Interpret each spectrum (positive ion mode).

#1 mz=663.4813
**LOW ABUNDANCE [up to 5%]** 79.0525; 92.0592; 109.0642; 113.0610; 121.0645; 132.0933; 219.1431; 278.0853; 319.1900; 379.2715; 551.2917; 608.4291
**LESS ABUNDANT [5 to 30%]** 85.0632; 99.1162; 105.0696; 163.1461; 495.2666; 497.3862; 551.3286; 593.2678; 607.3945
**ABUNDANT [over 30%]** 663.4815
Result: Unknown. Retention 18.0 min.

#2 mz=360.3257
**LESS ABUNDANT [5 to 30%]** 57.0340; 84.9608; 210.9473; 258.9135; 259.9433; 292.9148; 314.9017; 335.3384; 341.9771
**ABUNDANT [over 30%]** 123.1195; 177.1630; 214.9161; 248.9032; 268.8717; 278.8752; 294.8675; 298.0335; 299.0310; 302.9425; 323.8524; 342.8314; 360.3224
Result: Tentative composition C22H43NNaO+. Another ion of the same compound would help confirm this. Some main peaks are unassigned, so the spectrum may be mixed. Retention 18.1 min.

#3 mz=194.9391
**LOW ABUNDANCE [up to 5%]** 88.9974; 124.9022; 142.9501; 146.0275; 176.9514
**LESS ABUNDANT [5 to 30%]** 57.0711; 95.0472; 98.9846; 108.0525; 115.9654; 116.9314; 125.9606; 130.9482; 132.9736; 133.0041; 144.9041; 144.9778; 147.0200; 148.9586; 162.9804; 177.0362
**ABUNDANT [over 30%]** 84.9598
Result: Tentative composition C5HClN2NaOS+. Retention 18.2 min.

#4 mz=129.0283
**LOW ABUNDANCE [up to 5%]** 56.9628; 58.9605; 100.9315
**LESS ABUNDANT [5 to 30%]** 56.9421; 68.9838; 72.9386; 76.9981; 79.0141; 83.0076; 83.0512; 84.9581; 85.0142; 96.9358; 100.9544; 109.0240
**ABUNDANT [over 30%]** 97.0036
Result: Likely inorganic or metal-containing ion. A better scan would help confirm this. Confidence 0.78. Retention 18.4 min.

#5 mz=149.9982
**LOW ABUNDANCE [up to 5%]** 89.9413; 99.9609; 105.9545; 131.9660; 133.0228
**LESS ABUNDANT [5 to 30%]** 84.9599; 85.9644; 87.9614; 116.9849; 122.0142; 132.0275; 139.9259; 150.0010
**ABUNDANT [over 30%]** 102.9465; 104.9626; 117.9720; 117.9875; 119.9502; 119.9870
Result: Likely inorganic or metal-containing ion. Confidence 0.80. Retention 18.7 min.

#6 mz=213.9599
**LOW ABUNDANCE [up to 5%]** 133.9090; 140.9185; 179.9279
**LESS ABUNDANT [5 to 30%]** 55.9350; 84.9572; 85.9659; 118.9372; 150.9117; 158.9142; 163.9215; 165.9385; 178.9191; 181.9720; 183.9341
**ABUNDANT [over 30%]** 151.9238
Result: Likely inorganic or metal-containing ion. Confidence 0.80. Retention 19.1 min.

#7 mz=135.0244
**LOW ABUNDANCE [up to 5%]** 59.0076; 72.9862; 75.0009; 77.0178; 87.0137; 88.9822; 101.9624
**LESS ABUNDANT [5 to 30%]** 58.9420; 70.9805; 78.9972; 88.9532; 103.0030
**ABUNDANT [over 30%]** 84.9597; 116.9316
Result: Likely inorganic or metal-containing ion. Confidence 0.80. Retention 19.5 min.

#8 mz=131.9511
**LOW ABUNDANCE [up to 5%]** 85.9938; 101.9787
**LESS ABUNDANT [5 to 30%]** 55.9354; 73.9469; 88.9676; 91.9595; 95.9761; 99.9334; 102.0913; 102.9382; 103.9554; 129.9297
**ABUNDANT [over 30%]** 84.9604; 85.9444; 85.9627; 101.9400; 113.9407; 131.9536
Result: Likely inorganic or metal-containing ion. Confidence 0.80. Retention 19.5 min.

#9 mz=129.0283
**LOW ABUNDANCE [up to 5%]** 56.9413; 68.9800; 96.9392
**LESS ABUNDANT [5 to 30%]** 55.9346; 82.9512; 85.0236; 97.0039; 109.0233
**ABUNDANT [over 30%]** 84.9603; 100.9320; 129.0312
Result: Likely inorganic or metal-containing ion. Confidence 0.80. Retention 19.9 min.

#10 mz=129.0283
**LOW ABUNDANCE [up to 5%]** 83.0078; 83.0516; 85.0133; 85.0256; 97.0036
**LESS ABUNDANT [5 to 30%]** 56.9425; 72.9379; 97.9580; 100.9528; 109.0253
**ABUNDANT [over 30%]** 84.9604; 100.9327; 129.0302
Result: Likely inorganic or metal-containing ion. A better scan would help confirm this. Confidence 0.77. Retention 20.3 min.

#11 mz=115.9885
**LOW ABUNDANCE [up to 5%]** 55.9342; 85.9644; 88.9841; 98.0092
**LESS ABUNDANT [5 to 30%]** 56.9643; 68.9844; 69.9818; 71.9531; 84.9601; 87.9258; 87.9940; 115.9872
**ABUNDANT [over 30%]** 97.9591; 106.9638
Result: Likely inorganic or metal-containing ion. Confidence 0.80. Retention 20.3 min.

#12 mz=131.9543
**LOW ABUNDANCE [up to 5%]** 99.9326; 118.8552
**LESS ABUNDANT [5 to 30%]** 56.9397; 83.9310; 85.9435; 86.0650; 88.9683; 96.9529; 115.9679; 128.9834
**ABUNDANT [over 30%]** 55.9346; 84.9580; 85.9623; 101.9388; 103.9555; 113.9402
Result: Likely inorganic or metal-containing ion. Confidence 0.80. Retention 20.5 min.

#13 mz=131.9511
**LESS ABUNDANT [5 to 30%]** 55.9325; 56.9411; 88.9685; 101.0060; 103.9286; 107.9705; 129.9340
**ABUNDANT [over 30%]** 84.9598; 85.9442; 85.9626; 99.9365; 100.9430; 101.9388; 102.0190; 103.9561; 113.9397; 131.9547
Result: Likely inorganic or metal-containing ion. Confidence 0.80. Retention 20.6 min.

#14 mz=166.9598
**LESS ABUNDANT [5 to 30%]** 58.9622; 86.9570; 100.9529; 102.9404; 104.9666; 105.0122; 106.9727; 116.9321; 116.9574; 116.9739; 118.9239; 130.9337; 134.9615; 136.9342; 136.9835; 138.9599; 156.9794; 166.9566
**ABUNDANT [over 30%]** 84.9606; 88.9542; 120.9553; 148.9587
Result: Likely inorganic or metal-containing ion. Confidence 0.80. Retention 20.6 min.

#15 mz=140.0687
**LOW ABUNDANCE [up to 5%]** 136.0775
**LESS ABUNDANT [5 to 30%]** 53.0005 [CH2NaO+ (C4H9NO lost)]; 54.9435; 60.9887; 80.9941 [C2H2NaO2+ (C3H9N lost)]; 81.0338 [C5H5O+ (H6NNaO lost)]; 81.0527; 84.9592; 95.0068; 96.0354
**ABUNDANT [over 30%]** 96.0779 [C4H11NNa+ (CO2 lost)]; 140.0687 [C5H11NNaO2+ (precursor)]
Result: Tentative composition C5H11NNaO2+. Confidence 0.84. Retention 20.9 min.

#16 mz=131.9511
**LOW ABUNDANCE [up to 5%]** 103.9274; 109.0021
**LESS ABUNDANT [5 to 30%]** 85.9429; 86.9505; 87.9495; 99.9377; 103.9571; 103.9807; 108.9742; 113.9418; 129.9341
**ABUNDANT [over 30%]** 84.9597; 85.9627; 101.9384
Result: Likely inorganic or metal-containing ion. Confidence 0.80. Retention 21.1 min.

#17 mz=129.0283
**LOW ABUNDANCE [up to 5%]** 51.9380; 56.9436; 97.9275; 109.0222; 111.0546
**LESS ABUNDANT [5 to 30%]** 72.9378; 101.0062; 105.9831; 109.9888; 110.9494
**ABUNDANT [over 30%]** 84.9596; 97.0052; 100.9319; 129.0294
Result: Likely inorganic or metal-containing ion. Confidence 0.80. Retention 21.3 min.

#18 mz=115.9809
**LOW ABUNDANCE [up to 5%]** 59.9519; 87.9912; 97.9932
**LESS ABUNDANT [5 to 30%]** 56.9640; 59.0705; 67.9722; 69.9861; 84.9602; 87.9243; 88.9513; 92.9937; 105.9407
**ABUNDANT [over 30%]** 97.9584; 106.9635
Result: Likely inorganic or metal-containing ion. Confidence 0.80. Retention 21.8 min.

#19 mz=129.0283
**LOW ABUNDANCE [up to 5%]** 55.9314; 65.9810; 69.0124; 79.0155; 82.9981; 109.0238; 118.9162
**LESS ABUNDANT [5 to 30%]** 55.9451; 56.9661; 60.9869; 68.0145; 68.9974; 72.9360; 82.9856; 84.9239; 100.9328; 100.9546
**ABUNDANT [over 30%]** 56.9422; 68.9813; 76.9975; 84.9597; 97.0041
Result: Likely inorganic or metal-containing ion. A better scan would help confirm this. Confidence 0.75. Retention 21.8 min.

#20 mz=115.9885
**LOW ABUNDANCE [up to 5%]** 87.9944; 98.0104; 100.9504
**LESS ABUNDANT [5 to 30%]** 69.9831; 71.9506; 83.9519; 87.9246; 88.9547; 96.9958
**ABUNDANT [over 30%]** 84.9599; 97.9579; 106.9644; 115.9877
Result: Likely inorganic or metal-containing ion. Confidence 0.80. Retention 21.9 min.

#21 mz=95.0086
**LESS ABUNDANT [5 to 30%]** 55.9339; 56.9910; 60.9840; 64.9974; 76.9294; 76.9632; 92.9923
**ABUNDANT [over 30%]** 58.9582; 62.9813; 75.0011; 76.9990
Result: Neutral losses: H2O to 76.9990, HF to 75.0011, CH2O to 64.9974, CH4O to 62.9813. Retention 22.2 min.

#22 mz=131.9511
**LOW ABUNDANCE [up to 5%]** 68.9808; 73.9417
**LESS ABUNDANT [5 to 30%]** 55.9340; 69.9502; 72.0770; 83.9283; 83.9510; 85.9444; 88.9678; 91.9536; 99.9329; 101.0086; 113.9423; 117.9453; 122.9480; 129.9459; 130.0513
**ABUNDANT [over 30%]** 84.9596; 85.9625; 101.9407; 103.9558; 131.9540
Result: Likely inorganic or metal-containing ion. Confidence 0.80. Retention 22.2 min.

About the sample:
Organism or sample type: Mus musculus
MS platform: 6545 Q-TOF LC/MS
Sample: material: bronchoalveolar lavage fluid; health: ARDS; treatment: ARDS, sham treatment; extract: chloroform-methanol-water (1:3:1); latitude and longitude as deposited: 40.00 N, 83.02 W
Dataset: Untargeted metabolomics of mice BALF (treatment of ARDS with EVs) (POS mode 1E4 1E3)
